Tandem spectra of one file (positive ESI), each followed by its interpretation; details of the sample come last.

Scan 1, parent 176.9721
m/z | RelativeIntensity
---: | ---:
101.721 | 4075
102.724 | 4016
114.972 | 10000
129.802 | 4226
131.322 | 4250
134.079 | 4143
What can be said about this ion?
Reads as inorganic or metal-containing ion. This scan alone may not settle the call. (p = 0.78). Retention time: 3.5 min. Energy setting: 30.

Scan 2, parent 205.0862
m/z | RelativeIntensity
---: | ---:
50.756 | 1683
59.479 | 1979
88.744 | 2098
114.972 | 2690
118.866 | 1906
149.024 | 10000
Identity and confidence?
The ion is C12H13O3+. Some main peaks are unassigned, so the spectrum may be mixed. Retention time: 3.6 min. Energy setting: 30.

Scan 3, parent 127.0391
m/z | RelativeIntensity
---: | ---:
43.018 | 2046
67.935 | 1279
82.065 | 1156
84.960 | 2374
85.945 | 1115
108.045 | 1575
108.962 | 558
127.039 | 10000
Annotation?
The ion is C6H7O3+. Retention time: 3.6 min. Energy setting: 30.

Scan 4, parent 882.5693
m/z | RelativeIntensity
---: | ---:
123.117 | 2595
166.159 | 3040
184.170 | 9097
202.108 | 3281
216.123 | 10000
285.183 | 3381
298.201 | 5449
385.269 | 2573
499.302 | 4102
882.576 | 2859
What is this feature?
Low-mass fragments fit 166.159 C11H20N+, 123.117 C9H15+. Formula: undetermined. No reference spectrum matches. Retention time: 3.6 min. Energy setting: 30.

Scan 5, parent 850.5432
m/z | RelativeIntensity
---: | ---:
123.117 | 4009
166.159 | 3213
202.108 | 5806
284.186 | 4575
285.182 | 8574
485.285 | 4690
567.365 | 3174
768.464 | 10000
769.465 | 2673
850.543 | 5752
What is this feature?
Low-mass fragments fit 166.159 C11H20N+, 123.117 C9H15+. Formula: undetermined. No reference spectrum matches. Retention time: 3.6 min. Energy setting: 30.

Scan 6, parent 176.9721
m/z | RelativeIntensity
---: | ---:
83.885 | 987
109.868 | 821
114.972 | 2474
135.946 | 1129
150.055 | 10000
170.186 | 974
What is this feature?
Reads as inorganic or metal-containing ion. This scan alone may not settle the call. (p = 0.78). Retention time: 3.6 min. Energy setting: 30.

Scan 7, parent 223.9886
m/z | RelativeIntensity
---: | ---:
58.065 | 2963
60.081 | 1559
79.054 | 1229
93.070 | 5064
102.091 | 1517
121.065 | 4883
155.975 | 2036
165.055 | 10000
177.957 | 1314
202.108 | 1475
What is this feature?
Formula: undetermined. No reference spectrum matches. The spectrum may be mixed. Retention time: 3.6 min. Energy setting: 30.

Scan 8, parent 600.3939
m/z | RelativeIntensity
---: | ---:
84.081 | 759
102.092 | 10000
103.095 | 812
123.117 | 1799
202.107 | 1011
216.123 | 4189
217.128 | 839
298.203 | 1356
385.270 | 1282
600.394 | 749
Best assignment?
Low-mass fragments fit 123.117 C9H15+, 102.092 C5H12NO+, 84.081 C5H10N+. Formula: undetermined. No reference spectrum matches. Retention time: 3.6 min. Energy setting: 30.

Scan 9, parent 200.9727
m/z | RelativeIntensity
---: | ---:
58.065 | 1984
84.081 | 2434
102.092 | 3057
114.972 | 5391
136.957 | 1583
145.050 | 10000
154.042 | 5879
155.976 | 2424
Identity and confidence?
Reads as inorganic or metal-containing ion. This scan alone may not settle the call. (p = 0.78). Retention time: 3.7 min. Energy setting: 30.

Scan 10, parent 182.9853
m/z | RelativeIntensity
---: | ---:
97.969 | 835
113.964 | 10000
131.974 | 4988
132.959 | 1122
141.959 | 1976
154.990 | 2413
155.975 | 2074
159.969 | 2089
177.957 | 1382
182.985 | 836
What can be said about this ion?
Reads as inorganic or metal-containing ion. (p = 0.80). Retention time: 3.7 min. Energy setting: 30.

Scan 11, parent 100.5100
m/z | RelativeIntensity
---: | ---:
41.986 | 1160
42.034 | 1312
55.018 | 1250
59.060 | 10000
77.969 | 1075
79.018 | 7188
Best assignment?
Formula: undetermined. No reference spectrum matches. Retention time: 3.7 min. Energy setting: 30.

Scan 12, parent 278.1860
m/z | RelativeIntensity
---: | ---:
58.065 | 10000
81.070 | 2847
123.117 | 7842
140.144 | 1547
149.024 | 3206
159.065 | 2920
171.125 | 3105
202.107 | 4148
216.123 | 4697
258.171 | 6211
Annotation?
Reads as multiply charged ion. This ion alone may not settle the call. (p = 0.90). Retention time: 3.7 min. Energy setting: 30.

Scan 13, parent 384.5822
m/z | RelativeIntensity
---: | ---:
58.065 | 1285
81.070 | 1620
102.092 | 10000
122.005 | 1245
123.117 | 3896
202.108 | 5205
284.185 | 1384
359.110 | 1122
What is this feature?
Low-mass fragments fit 123.117 C9H15+, 102.092 C5H12NO+, 81.070 C6H9+, 58.065 C3H8N+. Formula: undetermined. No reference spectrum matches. The spectrum may be mixed. Retention time: 3.7 min. Energy setting: 30.

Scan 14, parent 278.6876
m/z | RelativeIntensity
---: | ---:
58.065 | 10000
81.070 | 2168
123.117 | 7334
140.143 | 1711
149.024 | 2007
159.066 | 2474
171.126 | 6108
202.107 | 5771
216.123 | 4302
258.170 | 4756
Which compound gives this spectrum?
Low-mass fragments fit 58.065 C3H8N+. Formula: undetermined. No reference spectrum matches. The spectrum may be mixed. Retention time: 3.7 min. Energy setting: 30.

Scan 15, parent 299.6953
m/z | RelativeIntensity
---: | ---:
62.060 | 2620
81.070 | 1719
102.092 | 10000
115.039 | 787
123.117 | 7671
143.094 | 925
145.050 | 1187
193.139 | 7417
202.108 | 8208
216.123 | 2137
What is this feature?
Low-mass fragments fit 81.070 C6H9+, 62.060 C2H8NO+. Formula: undetermined. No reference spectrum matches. The spectrum may be mixed. Retention time: 3.7 min. Energy setting: 30.

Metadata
Instrument: Thermo Orbitrap Exploris 120
Material: sterilized milk culture
Treatment: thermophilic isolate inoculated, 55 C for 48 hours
Method: positive ion mode
Group: thermophile
Strain: isolate CR2
Sample: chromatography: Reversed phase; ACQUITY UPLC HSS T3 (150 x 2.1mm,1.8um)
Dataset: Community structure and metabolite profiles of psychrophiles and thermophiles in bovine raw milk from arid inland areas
